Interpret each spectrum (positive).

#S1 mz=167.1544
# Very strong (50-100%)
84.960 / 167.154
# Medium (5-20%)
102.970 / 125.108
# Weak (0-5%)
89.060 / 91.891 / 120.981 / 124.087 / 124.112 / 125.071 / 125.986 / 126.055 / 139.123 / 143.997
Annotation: Best ion formula, uncertain: C10H19N2+. May be an in-source fragment. Retention 5.8 min.

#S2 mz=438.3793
# Very strong (50-100%)
89.060 / 133.086
# Strong (20-50%)
239.149 [C10H23O6+]
# Medium (5-20%)
57.070 [C4H9+] / 91.890 / 91.893 / 177.112
# Weak (0-5%)
71.086 [C5H11+] / 87.044 / 95.085 / 134.089 / 149.023 / 240.152 / 335.032
Annotation: Ion C23H52NO6+, likely [M+NH4]+ of C23H48O6; structure open. Class: Organooxygen compounds. Retention 6.2 min.
Ranked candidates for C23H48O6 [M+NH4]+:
  2-[2-[2-[2-(2-tridecoxyethoxy)ethoxy]ethoxy]ethoxy]ethanol, CCCCCCCCCCCCCOCCOCCOCCOCCOCCO (13%)
  CCCCCCCCCCCC(C)OCCOCCOCCOCCOCCO (in silico) (8%)
  CCCCCCCC(CCCCC)OCCOCCOCCOCCOCCO (3%)
  other (76%)

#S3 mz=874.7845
# Very strong (50-100%)
67.055 [C5H7+] / 69.070 [C5H9+] / 81.070 [C6H9+] / 83.086 [C6H11+] / 95.086 [C7H11+]
# Strong (20-50%)
55.055 [C4H7+] / 57.070 [C4H9+] / 71.086 [C5H11+] / 85.101 [C6H13+] / 91.891 / 93.070 [C7H9+] / 109.101 [C8H13+] / 123.117 [C9H15+]
# Medium (5-20%)
135.117 [C10H15+]
Annotation: Best ion formula, uncertain: C55H104NO6+. Retention 6.2 min.

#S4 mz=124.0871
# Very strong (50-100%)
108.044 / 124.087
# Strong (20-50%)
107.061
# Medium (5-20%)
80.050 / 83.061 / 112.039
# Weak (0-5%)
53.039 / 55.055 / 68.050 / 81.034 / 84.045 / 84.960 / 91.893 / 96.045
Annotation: Ion C6H10N3+, likely [M+H]+ of C6H9N3; structure open. Retention 6.5 min.

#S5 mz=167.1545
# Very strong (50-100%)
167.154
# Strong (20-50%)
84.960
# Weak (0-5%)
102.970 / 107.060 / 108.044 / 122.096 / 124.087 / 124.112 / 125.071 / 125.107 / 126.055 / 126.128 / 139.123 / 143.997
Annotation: Best ion formula, uncertain: C10H19N2+. May be an in-source fragment. Retention 6.0 min.

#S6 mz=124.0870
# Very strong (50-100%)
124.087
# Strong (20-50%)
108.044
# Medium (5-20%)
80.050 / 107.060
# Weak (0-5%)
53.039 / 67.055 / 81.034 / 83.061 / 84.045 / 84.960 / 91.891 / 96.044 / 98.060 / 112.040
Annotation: Ion C6H10N3+, likely [M+H]+ of C6H9N3; structure open. Retention 6.7 min.

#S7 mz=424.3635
# Very strong (50-100%)
89.060 / 133.086 / 239.149 [C10H23O6+]
# Medium (5-20%)
57.070 [C4H9+] / 71.086 [C5H11+] / 74.097 / 90.977 / 151.097 [C6H15O4+] / 177.112
# Weak (0-5%)
85.101 / 121.960 / 165.903 / 240.153 / 256.080
Annotation: [M+NH4]+ of C22H46O6; probably Laureth-5, CCCCCCCCCCCCOCCOCCOCCOCCOCCO or a near isomer. Retention 5.9 min.
Ranked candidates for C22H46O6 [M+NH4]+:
  Laureth-5, CCCCCCCCCCCCOCCOCCOCCOCCOCCO (48%)
  CCCCCCCCCCC(C)OCCOCCOCCOCCOCCO (17%)
  CCCCCCCCCC(CC)OCCOCCOCCOCCOCCO (9%)
  CCCCCCCC(CCCC)OCCOCCOCCOCCOCCO (4%)
  other (22%)

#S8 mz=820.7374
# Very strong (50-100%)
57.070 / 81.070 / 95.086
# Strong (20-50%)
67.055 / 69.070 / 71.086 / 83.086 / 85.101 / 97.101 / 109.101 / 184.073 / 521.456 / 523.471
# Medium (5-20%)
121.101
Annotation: Small ions: 121.101 C9H13+, 109.101 C8H13+, 97.101 C7H13+, 95.086 C7H11+, 85.101 C6H13+, 83.086 C6H11+, 81.070 C6H9+, 71.086 C5H11+, 69.070 C5H9+, 67.055 C5H7+, 57.070 C4H9+. Retention 6.7 min.

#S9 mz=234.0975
# Very strong (50-100%)
73.029 [C3H5O2+] / 188.092 [C8H14NO4+]
# Medium (5-20%)
57.070 [C4H9+] / 67.070 / 88.998 / 91.891 / 95.086 [C7H11+] / 108.045 [C6H6NO+] / 133.947 / 190.001 / 213.267 / 215.081 / 217.107 / 234.097 [C9H16NO6+ (precursor)]
Annotation: Ion C9H16NO6+, likely [M+H]+ of C9H15NO6; structure open. Retention 6.3 min.
Ranked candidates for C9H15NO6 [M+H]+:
  2-[bis(2-formyloxyethyl)amino]ethyl formate, O=COCCN(CCOC=O)CCOC=O (46%)
  3-[bis(2-formyloxyethyl)amino]propanoic acid, O=COCCN(CCOC=O)CCC(=O)O (4%)
  other (50%)

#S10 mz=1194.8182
# Very strong (50-100%)
219.175 [C15H23O+]
# Strong (20-50%)
163.112 [C11H15O+] / 220.178
# Medium (5-20%)
107.049 [C7H7O+] / 149.060 [C9H9O2+] / 164.115 / 205.122 [C13H17O2+] / 259.169 [C17H23O2+] / 260.173 / 396.331 / 408.888 / 634.431 / 635.705 / 1062.372
Annotation: [M+NH4]+ of C73H108O12; best candidate, uncertain: Antioxidant 1010, CC(C)(C)c1cc(CCC(=O)OCC(COC(=O)CCc2cc(C(C)(C)C)c(O)c(C(C)(C)C)c2)(COC(=O)CCc2cc(C(C)(C)C)c(O)c(C(C)(C)C)c2)COC(=O)CCc2cc(C(C)(C)C)c(O)c(C(C)(C)C)c2)cc(C(C)(C)C)c1O. A better scan would help confirm this. Retention 6.2 min.
Ranked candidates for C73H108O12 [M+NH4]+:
  Antioxidant 1010, CC(C)(C)c1cc(CCC(=O)OCC(COC(=O)CCc2cc(C(C)(C)C)c(O)c(C(C)(C)C)c2)(COC(=O)CCc2cc(C(C)(C)C)c(O)c(C(C)(C)C)c2)COC(=O)CCc2cc(C(C)(C)C)c(O)c(C(C)(C)C)c2)cc(C(C)(C)C)c1O (63%)
  other (37%)

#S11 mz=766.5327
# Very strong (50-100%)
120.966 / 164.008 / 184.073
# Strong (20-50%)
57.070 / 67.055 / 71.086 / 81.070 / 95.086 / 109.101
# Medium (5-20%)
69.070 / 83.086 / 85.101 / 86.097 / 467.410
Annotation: Small ions: 109.101 C8H13+, 95.086 C7H11+, 86.097 C5H12N+, 85.101 C6H13+, 83.086 C6H11+, 81.070 C6H9+, 71.086 C5H11+, 69.070 C5H9+, 67.055 C5H7+, 57.070 C4H9+. Retention 6.7 min.

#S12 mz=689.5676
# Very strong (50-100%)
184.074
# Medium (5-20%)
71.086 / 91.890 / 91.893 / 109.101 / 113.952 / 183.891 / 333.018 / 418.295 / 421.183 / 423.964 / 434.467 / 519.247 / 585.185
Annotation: Small ions: 109.101 C8H13+, 71.086 C5H11+. Retention 6.7 min.

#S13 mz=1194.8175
# Very strong (50-100%)
219.175 [C15H23O+]
# Strong (20-50%)
163.112 [C11H15O+] / 259.169 [C17H23O2+] / 260.173
# Medium (5-20%)
107.049 [C7H7O+ hydroxybenzyl] / 149.060 [C9H9O2+] / 205.122 [C13H17O2+] / 220.178 / 563.229
# Weak (0-5%)
91.892 / 203.106 / 264.182 [C12H26NO5+] / 889.584 / 1063.438
Annotation: Likely Antioxidant 1010, CC(C)(C)c1cc(CCC(=O)OCC(COC(=O)CCc2cc(C(C)(C)C)c(O)c(C(C)(C)C)c2)(COC(=O)CCc2cc(C(C)(C)C)c(O)c(C(C)(C)C)c2)COC(=O)CCc2cc(C(C)(C)C)c(O)c(C(C)(C)C)c2)cc(C(C)(C)C)c1O (C73H108O12, [M+NH4]+). Retention 6.6 min.
Ranked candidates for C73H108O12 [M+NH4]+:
  Antioxidant 1010, CC(C)(C)c1cc(CCC(=O)OCC(COC(=O)CCc2cc(C(C)(C)C)c(O)c(C(C)(C)C)c2)(COC(=O)CCc2cc(C(C)(C)C)c(O)c(C(C)(C)C)c2)COC(=O)CCc2cc(C(C)(C)C)c(O)c(C(C)(C)C)c2)cc(C(C)(C)C)c1O (71%)
  other (29%)

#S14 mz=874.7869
# Very strong (50-100%)
57.070 [C4H9+] / 67.055 [C5H7+] / 81.070 [C6H9+] / 83.086 [C6H11+] / 95.086 [C7H11+]
# Strong (20-50%)
55.055 [C4H7+] / 69.070 [C5H9+] / 71.086 [C5H11+] / 85.101 [C6H13+] / 97.101 [C7H13+] / 109.101 [C8H13+] / 121.101 [C9H13+] / 135.117 [C10H15+] / 577.520 [C37H69O4+]
Annotation: Best ion formula, uncertain: C55H104NO6+. Retention 6.4 min.

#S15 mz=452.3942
# Very strong (50-100%)
89.060 / 133.086 / 239.149 [C10H23O6+]
# Medium (5-20%)
57.070 [C4H9+] / 74.097 / 83.086 [C6H11+] / 130.868 / 149.023 / 177.112 / 195.123 [C8H19O5+] / 240.152 / 318.812 / 318.918 / 355.205
Annotation: [M+NH4]+ of C24H50O6; probably CCCCCCCCCCCCCCOCCOCCOCCOCCOCCO or a near isomer. Retention 6.6 min.
Ranked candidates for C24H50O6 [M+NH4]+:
  CCCCCCCCCCCCCCOCCOCCOCCOCCOCCO (73%)
  other (27%)

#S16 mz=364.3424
# Very strong (50-100%)
89.060 / 151.097 [C6H15O4+]
# Medium (5-20%)
57.070 [C4H9+] / 73.029 [C3H5O2+] / 107.070 [C4H11O3+] / 133.086 / 152.100 / 251.279
# Weak (0-5%)
63.030 / 299.150
Annotation: [M+NH4]+ of C20H42O4; a weak lead is 2-[2-(2-tetradecoxyethoxy)ethoxy]ethanol, CCCCCCCCCCCCCCOCCOCCOCCO or something close to it. Retention 6.6 min.
Ranked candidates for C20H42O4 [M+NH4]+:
  2-[2-(2-tetradecoxyethoxy)ethoxy]ethanol, CCCCCCCCCCCCCCOCCOCCOCCO (70%)
  other (30%)

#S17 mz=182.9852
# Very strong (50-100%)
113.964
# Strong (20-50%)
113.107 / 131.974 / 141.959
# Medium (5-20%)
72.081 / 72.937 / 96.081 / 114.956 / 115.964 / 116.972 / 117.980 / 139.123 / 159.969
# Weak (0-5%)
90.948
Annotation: Likely inorganic or metal-containing ion. Retention 6.0 min.

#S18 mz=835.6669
# Very strong (50-100%)
86.097 [C5H12N+] / 146.982 [C2H5NaO4P+] / 184.074
# Medium (5-20%)
57.070 [C4H9+] / 67.055 [C5H7+] / 81.070 [C6H9+] / 83.086 [C6H11+] / 85.101 [C6H13+] / 91.054 [C7H7+] / 95.086 [C7H11+] / 405.411 / 492.915 / 506.558 / 650.683 [C43H88NO2+]
Annotation: Best ion formula, uncertain: C47H93N2NaO6P+. Retention 6.6 min.

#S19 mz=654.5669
# Very strong (50-100%)
74.097
# Strong (20-50%)
57.070 [C4H9+] / 71.050 [C4H7O+] / 71.086 [C5H11+] / 95.086 [C7H11+] / 109.101 [C8H13+] / 355.285 [C21H39O4+]
# Medium (5-20%)
67.055 [C5H7+] / 69.070 [C5H9+] / 81.070 [C6H9+] / 83.086 [C6H11+] / 85.101 [C6H13+] / 91.892 / 356.289
Annotation: Best ion formula, uncertain: C39H76NO6+. Retention 6.7 min.

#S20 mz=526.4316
# Very strong (50-100%)
89.060 / 133.086
# Strong (20-50%)
327.202 [C14H31O8+]
# Medium (5-20%)
91.890 / 134.858 / 176.986 / 177.112 / 198.056 / 210.818 / 229.180 [C13H25O3+] / 259.182 / 323.197 / 326.727 / 493.424
Annotation: [M+NH4]+ of C27H56O8; a weak lead is CCCCCCCCCCCCCOCCOCCOCCOCCOCCOCCOCCO or something close to it. A better scan would help confirm this. Retention 6.2 min.
Ranked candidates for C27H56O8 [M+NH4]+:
  CCCCCCCCCCCCCOCCOCCOCCOCCOCCOCCOCCO (65%)
  CC(C)CCCCCCCCCCOCCOCCOCCOCCOCCOCCOCCO (3%)
  other (32%)

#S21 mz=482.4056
# Very strong (50-100%)
89.060 / 133.086 / 283.175 [C12H27O7+]
# Medium (5-20%)
177.112 / 284.179
# Weak (0-5%)
71.086 [C5H11+] / 90.063 / 91.890 / 91.892 / 134.090 / 225.043 / 227.040 / 301.060 / 383.110
Annotation: Ion C25H56NO7+, likely [M+NH4]+ of C25H52O7; structure open. Class: Organooxygen compounds. Retention 6.2 min.
Ranked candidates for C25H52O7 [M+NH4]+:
  CCCCCCCCCCCCCOCCOCCOCCOCCOCCOCCO (27%)
  CCCCCCCCCCCC(C)OCCOCCOCCOCCOCCOCCO (in silico) (8%)
  other (65%)

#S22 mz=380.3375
# Very strong (50-100%)
89.060 / 133.086 / 195.123 [C8H19O5+]
# Medium (5-20%)
57.070 [C4H9+] / 71.086 [C5H11+] / 85.101 [C6H13+] / 91.893 / 151.096 [C6H15O4+] / 177.112 / 196.127 / 363.311 [C20H43O5+]
# Weak (0-5%)
80.948 / 90.063 / 107.070 [C4H11O3+]
Annotation: [M+NH4]+ of C20H42O5; a weak lead is 3,6,9,12-Tetraoxatetracosan-1-ol, CCCCCCCCCCCCOCCOCCOCCOCCO or something close to it. Retention 5.9 min.
Ranked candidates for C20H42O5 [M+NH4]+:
  3,6,9,12-Tetraoxatetracosan-1-ol, CCCCCCCCCCCCOCCOCCOCCOCCO (68%)
  2-[2-[2-(2-dodecan-2-yloxyethoxy)ethoxy]ethoxy]ethanol, CCCCCCCCCCC(C)OCCOCCOCCOCCO (9%)
  2-[2-[2-(2-dodecan-3-yloxyethoxy)ethoxy]ethoxy]ethanol, CCCCCCCCCC(CC)OCCOCCOCCOCCO (6%)
  other (17%)

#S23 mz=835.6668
# Very strong (50-100%)
86.097 [C5H12N+] / 146.982 [C2H5NaO4P+] / 184.073
# Medium (5-20%)
57.070 [C4H9+] / 67.055 [C5H7+] / 69.070 [C5H9+] / 71.073 / 81.070 [C6H9+] / 95.086 [C7H11+] / 109.101 [C8H13+]
# Weak (0-5%)
71.086 [C5H11+] / 79.055 [C6H7+] / 83.086 [C6H11+] / 91.893
Annotation: Best ion formula, uncertain: C47H93N2NaO6P+. Retention 6.5 min.

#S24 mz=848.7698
# Very strong (50-100%)
57.070 [C4H9+] / 67.055 [C5H7+] / 69.070 [C5H9+] / 81.070 [C6H9+] / 83.086 [C6H11+] / 95.086 [C7H11+]
# Strong (20-50%)
55.055 [C4H7+] / 71.086 [C5H11+] / 85.101 [C6H13+] / 93.070 [C7H9+] / 97.101 [C7H13+] / 109.101 [C8H13+] / 123.117 [C9H15+] / 549.488 [C35H65O4+]
Annotation: Best ion formula, uncertain: C53H102NO6+. Retention 6.4 min.

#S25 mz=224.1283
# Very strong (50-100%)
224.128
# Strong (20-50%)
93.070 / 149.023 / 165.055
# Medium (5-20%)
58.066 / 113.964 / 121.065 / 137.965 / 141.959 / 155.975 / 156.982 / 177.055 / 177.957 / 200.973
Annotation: Best ion formula, uncertain: C12H18NO3+. Retention 5.8 min.

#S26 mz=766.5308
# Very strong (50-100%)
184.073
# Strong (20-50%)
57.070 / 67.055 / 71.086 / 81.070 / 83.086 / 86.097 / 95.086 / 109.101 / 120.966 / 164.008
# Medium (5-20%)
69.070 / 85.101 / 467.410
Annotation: Small ions: 109.101 C8H13+, 95.086 C7H11+, 86.097 C5H12N+, 85.101 C6H13+, 83.086 C6H11+, 81.070 C6H9+, 71.086 C5H11+, 69.070 C5H9+, 67.055 C5H7+, 57.070 C4H9+. Retention 6.5 min.

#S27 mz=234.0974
# Very strong (50-100%)
73.029 [C3H5O2+]
# Strong (20-50%)
188.092 [C8H14NO4+]
# Medium (5-20%)
217.097 / 234.097 [C9H16NO6+ (precursor)]
# Weak (0-5%)
57.070 / 61.991 / 87.000 / 108.044 / 173.081 / 199.087 / 215.082 / 217.107 / 226.031 / 228.807
Annotation: The ion is C9H16NO6+. A better scan would help confirm this. Retention 5.9 min.
Ranked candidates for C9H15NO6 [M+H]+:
  2-[bis(2-formyloxyethyl)amino]ethyl formate, O=COCCN(CCOC=O)CCOC=O (15%)
  2-[(1-carboxy-2-methylpropyl)amino]butanedioic acid, CC(C)C(NC(CC(=O)O)C(=O)O)C(=O)O (4%)
  2-[[(1S)-1-carboxyethyl]amino]hexanedioic acid, CC(NC(CCCC(=O)O)C(=O)O)C(=O)O (3%)
  other (78%)

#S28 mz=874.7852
# Very strong (50-100%)
57.070 [C4H9+] / 67.055 [C5H7+] / 81.070 [C6H9+] / 83.086 [C6H11+] / 95.086 [C7H11+]
# Strong (20-50%)
55.055 [C4H7+] / 69.070 [C5H9+] / 71.086 [C5H11+] / 85.101 [C6H13+] / 93.070 [C7H9+] / 97.101 [C7H13+] / 109.101 [C8H13+] / 121.101 [C9H13+] / 123.117 [C9H15+]
Annotation: Best ion formula, uncertain: C55H104NO6+. Retention 6.6 min.

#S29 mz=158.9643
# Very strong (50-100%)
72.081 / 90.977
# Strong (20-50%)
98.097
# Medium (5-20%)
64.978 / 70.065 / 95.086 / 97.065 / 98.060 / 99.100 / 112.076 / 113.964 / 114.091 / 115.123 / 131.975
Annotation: Likely inorganic or metal-containing ion. A better scan would help confirm this. Retention 5.8 min.

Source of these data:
Organism: Homo sapiens
Mass spectrometer: Q Exactive
Sample: material: human milk
